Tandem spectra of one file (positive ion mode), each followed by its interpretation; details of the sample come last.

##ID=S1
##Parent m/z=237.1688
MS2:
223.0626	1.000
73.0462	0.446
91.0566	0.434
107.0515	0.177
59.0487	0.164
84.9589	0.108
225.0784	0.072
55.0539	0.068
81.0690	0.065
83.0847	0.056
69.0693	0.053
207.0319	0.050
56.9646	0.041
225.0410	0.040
Likely siloxane background ion. Estimated probability 0.95. RT 620 s.

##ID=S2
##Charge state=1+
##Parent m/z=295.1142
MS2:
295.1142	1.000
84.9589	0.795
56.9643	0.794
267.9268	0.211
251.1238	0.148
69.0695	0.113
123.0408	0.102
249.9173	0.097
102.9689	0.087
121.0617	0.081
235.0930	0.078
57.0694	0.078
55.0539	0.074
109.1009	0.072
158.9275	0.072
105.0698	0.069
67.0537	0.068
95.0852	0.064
Losses from the precursor: CO2 to 251.1238. Fragments with one fitting formula: 109.1009 C8H13+, 95.0852 C7H11+, 69.0695 C5H9+, 67.0537 C5H7+, 57.0694 C4H9+, 55.0539 C4H7+. RT 623 s.

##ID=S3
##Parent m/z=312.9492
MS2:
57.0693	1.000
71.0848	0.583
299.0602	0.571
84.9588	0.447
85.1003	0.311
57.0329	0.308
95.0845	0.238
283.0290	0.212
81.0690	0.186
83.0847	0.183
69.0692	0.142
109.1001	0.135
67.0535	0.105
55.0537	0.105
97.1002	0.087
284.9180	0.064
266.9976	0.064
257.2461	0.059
Likely metal adduct ion. Estimated probability 0.86. RT 623 s.

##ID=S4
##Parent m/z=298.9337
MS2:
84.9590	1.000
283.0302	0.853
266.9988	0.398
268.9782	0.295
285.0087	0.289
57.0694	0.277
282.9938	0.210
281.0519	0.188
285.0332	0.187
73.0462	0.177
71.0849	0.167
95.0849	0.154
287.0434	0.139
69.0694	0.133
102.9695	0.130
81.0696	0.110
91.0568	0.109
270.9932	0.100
Fragments with one fitting formula: 95.0849 C7H11+, 81.0696 C6H9+, 71.0849 C5H11+, 69.0694 C5H9+, 57.0694 C4H9+. RT 624 s.

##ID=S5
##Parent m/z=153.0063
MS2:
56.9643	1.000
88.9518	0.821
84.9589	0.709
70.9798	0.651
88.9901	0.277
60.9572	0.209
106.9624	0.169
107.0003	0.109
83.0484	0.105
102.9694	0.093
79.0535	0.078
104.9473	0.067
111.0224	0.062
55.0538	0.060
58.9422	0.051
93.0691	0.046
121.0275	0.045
Losses from the precursor: CH2O2 to 107.0003, CH2O2 + H2O to 88.9901. RT 625 s.

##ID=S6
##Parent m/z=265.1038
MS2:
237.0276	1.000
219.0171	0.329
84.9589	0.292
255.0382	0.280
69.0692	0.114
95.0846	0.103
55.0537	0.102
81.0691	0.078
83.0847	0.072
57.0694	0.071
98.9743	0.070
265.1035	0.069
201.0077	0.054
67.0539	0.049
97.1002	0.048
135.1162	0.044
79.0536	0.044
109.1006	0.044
Fragments with one fitting formula: 95.0846 C7H11+, 83.0847 C6H11+, 81.0691 C6H9+, 69.0692 C5H9+, 57.0694 C4H9+, 55.0537 C4H7+. RT 634 s.

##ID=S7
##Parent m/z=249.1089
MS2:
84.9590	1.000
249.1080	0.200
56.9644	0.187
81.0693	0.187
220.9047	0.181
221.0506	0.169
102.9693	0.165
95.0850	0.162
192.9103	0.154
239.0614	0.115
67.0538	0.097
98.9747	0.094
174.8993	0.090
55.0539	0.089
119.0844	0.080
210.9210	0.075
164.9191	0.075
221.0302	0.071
C12H18NaO4+; most likely C12H18O4 as [M+Na]+. No structure assigned. Some main peaks are unassigned, so the spectrum may be mixed. RT 640 s.

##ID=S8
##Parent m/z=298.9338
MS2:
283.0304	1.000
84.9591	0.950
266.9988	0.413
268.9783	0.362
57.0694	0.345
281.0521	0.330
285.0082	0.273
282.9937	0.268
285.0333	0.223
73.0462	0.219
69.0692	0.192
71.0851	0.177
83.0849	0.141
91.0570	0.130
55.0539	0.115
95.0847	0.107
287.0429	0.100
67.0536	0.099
Fragments with one fitting formula: 95.0847 C7H11+, 83.0849 C6H11+, 71.0851 C5H11+, 69.0692 C5H9+, 67.0536 C5H7+, 57.0694 C4H9+, 55.0539 C4H7+. RT 645 s.

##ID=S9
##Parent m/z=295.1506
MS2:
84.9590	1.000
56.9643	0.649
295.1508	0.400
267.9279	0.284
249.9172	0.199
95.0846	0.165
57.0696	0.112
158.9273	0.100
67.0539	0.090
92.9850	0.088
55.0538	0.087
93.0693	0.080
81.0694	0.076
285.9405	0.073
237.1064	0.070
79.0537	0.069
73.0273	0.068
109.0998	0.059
Fragments with one fitting formula: 95.0846 C7H11+, 93.0693 C7H9+, 81.0694 C6H9+, 79.0537 C6H7+, 67.0539 C5H7+, 57.0696 C4H9+, 55.0538 C4H7+. RT 646 s.

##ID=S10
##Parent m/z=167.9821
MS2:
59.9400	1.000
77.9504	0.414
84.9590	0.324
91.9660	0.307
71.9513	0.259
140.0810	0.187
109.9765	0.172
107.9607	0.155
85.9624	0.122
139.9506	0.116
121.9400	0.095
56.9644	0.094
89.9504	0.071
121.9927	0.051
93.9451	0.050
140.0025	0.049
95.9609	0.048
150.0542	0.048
Likely inorganic or metal-containing ion. Estimated probability 0.80. RT 659 s.

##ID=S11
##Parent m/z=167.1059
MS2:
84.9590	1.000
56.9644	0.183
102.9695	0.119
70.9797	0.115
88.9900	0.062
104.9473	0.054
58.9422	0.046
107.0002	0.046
C10H15O2+; most likely C10H14O2 as [M+H]+. No structure assigned. Some main peaks are unassigned, so the spectrum may be mixed. RT 671 s.

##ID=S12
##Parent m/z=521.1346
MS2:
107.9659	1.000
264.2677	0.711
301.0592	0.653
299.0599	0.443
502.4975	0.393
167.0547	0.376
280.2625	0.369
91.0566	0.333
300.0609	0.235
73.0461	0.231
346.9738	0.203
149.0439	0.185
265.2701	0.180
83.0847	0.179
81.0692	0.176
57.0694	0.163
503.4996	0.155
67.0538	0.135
Fragments with one fitting formula: 83.0847 C6H11+, 81.0692 C6H9+, 67.0538 C5H7+, 57.0694 C4H9+. RT 676 s.

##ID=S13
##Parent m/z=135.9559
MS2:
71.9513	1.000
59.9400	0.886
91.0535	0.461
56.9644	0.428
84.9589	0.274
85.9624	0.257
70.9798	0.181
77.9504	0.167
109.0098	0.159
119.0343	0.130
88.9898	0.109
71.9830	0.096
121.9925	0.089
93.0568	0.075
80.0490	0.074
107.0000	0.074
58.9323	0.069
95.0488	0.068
Unassigned. RT 679 s.

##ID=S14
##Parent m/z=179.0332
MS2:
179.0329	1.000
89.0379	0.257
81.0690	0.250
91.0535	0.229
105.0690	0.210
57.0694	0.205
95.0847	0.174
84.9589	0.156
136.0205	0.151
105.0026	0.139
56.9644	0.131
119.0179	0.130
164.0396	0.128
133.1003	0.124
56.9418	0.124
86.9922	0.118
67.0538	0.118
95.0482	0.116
Composition C9H7O4+; not identified further. RT 682 s.

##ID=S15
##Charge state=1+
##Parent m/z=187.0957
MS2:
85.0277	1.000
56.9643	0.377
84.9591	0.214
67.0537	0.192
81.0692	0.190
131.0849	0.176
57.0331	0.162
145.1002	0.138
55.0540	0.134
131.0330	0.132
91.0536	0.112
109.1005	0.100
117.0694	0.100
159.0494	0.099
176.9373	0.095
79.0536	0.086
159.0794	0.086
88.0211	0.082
C9H15O4+; most likely C9H14O4 as [M+H]+. No structure assigned. Estimated probability 0.82. RT 684 s.
Peak assignments: m/z 131.0330 C5H7O4+ (loss of C4H8) | m/z 109.1005 C8H13+ (loss of CH2O4) | m/z 91.0536 C7H7+ (loss of C2H8O4) | m/z 85.0277 C4H5O2+ | m/z 81.0692 C6H9+ | m/z 79.0536 C6H7+ | m/z 67.0537 C5H7+ | m/z 57.0331 C3H5O+ | m/z 55.0540 C4H7+

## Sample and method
Instrument: Orbitrap Fusion Lumos
This injection: method: C18 HSS T3, positive mode; run type: blank
Project: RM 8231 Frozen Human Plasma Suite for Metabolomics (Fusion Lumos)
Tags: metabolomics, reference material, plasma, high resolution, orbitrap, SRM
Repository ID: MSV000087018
